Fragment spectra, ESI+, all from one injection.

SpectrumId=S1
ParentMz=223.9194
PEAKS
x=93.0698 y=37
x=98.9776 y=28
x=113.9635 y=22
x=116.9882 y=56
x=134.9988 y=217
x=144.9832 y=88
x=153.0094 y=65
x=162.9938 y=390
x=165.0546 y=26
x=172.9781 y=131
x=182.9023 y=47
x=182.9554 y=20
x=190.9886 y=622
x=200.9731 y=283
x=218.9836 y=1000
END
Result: Reads as inorganic or metal-containing ion. Estimated probability 0.80. Retention 28 s.

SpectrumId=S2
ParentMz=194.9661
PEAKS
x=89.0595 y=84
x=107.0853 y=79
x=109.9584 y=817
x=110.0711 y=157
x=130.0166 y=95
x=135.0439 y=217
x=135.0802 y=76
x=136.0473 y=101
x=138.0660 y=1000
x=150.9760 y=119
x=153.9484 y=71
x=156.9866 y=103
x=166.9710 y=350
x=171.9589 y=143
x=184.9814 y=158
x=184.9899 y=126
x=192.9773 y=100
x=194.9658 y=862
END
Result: Neutral losses: CO to 166.9710, CO2 to 150.9760. Retention 28 s.

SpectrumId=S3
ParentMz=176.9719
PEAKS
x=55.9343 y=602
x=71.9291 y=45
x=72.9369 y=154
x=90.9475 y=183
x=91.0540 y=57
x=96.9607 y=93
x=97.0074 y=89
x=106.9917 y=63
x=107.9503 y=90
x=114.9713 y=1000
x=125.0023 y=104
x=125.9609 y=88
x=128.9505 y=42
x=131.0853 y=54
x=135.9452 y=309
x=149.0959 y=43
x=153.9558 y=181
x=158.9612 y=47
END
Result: Reads as inorganic or metal-containing ion. Estimated probability 0.80. Retention 27 s.

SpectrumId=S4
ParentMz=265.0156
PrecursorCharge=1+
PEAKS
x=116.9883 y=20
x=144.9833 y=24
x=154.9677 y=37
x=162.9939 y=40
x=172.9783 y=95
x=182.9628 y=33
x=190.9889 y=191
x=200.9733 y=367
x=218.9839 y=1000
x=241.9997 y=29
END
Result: Reads as metal adduct ion. Estimated probability 0.66. Retention 29 s.

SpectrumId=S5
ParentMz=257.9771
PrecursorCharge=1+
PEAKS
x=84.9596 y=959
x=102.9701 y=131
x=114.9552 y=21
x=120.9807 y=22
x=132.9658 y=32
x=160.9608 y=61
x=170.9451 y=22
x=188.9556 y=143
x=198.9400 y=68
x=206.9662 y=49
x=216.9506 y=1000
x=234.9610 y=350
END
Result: Reads as inorganic or metal-containing ion. Estimated probability 0.80. Retention 30 s.

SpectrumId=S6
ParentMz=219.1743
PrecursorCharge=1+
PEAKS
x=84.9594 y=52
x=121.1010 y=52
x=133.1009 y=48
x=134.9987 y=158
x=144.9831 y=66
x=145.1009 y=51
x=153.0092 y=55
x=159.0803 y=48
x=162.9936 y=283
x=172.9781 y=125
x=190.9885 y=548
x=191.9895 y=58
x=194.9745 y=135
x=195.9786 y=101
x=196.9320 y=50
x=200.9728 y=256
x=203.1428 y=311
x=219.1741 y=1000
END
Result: The ion is C15H23O+. This scan alone may not settle the call. Retention 27 s.

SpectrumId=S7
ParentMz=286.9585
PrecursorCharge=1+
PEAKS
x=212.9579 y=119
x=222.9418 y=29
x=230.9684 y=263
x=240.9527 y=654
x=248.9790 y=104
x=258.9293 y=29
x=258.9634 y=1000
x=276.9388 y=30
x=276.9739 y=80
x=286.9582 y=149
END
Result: Reads as inorganic or metal-containing ion. Estimated probability 0.80. Retention 31 s.

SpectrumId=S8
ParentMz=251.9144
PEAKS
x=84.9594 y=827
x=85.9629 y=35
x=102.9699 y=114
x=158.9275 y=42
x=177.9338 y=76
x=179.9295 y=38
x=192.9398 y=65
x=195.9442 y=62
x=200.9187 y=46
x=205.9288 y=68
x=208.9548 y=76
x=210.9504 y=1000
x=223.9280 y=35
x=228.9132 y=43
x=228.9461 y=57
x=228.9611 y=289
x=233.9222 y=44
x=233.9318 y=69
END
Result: Reads as inorganic or metal-containing ion. Estimated probability 0.80. Retention 28 s.

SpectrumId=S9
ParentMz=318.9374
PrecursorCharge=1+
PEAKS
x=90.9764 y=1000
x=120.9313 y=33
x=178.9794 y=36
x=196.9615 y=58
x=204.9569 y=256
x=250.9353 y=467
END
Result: Reads as inorganic or metal-containing ion. Estimated probability 0.80. Retention 33 s.

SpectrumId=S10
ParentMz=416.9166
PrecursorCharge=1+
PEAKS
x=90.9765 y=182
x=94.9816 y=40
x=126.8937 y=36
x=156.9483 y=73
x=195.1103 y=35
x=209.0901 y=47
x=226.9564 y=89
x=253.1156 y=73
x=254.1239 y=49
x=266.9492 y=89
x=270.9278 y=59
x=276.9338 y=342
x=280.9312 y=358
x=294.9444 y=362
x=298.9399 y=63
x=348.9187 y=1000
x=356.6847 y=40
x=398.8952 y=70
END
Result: Reads as inorganic or metal-containing ion. Estimated probability 0.80. Retention 33 s.

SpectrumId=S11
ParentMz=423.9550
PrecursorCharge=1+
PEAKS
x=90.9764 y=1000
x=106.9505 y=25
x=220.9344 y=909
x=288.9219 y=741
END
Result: Reads as inorganic or metal-containing ion. Estimated probability 0.80. Retention 33 s.

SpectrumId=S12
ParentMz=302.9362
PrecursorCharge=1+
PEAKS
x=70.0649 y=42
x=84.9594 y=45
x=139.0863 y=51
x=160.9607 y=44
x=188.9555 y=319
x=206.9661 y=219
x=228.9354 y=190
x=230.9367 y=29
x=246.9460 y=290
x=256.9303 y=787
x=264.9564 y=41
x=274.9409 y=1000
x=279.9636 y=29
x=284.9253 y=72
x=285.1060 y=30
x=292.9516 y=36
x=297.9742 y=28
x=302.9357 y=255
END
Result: Reads as inorganic or metal-containing ion. Estimated probability 0.80. Retention 32 s.

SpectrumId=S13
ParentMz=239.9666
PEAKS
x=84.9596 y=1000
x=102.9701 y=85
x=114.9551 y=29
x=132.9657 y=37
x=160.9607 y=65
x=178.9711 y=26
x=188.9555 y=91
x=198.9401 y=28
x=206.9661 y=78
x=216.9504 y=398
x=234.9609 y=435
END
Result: Reads as inorganic or metal-containing ion. Estimated probability 0.80. Retention 29 s.

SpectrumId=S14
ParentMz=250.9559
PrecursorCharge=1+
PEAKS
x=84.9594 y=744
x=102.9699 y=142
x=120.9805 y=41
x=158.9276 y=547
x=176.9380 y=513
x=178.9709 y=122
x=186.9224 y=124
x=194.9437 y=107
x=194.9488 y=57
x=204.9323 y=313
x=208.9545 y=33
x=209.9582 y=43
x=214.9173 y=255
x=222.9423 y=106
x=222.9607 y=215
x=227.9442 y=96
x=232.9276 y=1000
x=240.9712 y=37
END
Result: Reads as inorganic or metal-containing ion. Estimated probability 0.80. Retention 28 s.

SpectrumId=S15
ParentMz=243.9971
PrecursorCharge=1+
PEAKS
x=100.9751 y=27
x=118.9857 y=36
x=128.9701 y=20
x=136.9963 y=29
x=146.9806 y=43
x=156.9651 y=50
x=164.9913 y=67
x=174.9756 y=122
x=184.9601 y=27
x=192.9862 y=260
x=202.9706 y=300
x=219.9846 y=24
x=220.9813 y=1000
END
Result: Reads as inorganic or metal-containing ion. Estimated probability 0.80. Retention 30 s.

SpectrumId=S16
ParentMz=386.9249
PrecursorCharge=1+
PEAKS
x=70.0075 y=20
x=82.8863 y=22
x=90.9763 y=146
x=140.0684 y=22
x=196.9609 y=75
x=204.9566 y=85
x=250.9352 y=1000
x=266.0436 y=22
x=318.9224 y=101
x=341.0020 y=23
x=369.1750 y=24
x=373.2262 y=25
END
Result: Reads as inorganic or metal-containing ion. Estimated probability 0.80. Retention 34 s.

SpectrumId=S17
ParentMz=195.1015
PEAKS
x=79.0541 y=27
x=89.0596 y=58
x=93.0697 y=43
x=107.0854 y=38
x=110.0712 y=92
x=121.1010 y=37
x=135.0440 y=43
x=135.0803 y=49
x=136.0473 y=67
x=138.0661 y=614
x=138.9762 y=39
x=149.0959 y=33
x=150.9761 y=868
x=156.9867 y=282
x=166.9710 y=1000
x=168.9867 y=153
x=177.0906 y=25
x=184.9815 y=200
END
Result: Ion C11H15O3+, likely [M+H]+ of C11H14O3; structure open. Retention 27 s.

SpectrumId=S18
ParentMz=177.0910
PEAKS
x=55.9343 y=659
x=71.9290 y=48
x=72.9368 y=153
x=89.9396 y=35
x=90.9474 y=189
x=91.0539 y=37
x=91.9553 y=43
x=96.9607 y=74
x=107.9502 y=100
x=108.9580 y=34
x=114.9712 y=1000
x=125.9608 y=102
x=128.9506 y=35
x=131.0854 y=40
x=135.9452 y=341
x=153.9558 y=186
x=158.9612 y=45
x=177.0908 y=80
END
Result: The ion is C11H13O2+. Another ion of the same compound would help confirm this. Some main peaks are unassigned, so the spectrum may be mixed. Retention 25 s.

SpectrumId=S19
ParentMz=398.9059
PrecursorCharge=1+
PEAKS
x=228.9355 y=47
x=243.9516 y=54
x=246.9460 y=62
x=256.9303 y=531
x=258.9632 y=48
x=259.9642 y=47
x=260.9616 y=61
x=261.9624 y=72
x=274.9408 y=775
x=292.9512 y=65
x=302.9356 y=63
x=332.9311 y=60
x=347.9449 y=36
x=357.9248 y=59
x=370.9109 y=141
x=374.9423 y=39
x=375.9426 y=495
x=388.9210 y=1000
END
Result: Reads as inorganic or metal-containing ion. Estimated probability 0.80. Retention 31 s.

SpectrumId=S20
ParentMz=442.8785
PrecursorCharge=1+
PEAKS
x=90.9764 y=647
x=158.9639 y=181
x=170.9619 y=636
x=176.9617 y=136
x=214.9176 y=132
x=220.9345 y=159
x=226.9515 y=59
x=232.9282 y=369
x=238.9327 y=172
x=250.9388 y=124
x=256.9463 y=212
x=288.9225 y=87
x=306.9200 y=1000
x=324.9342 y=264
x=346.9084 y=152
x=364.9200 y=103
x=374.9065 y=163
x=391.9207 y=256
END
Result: Reads as inorganic or metal-containing ion. Estimated probability 0.80. Retention 32 s.

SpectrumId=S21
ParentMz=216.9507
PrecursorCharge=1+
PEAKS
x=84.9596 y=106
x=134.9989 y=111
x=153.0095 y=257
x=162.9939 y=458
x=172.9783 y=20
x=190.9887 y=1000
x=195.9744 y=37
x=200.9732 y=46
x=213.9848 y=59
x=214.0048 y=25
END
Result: Reads as inorganic or metal-containing ion. This scan alone may not settle the call. Estimated probability 0.78. Retention 31 s.

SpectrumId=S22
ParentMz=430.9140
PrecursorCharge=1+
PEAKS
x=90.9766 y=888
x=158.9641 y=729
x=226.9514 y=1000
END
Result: Reads as inorganic or metal-containing ion. Estimated probability 0.80. Retention 34 s.

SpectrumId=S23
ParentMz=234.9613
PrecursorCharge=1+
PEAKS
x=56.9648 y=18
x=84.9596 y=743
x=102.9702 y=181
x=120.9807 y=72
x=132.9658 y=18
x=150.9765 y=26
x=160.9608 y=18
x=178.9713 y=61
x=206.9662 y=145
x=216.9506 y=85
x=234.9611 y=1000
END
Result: Reads as inorganic or metal-containing ion. Estimated probability 0.80. Retention 32 s.

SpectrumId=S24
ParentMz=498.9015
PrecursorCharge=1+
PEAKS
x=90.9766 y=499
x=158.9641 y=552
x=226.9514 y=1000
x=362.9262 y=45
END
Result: Reads as salt cluster ion (C7H3O10F6Na6+). Estimated probability 0.96. Retention 35 s.

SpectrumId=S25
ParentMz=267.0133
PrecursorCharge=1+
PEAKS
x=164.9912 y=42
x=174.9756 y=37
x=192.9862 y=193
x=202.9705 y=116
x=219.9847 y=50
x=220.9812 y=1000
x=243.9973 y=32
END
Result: Reads as inorganic or metal-containing ion. Estimated probability 0.80. Retention 31 s.

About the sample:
Mass spectrometer: Orbitrap Fusion Lumos
Run details: material: algal extract mixed with marine dissolved organic matter; method: positive mode, MS2, Orbitrap Fusion Lumos
Dataset: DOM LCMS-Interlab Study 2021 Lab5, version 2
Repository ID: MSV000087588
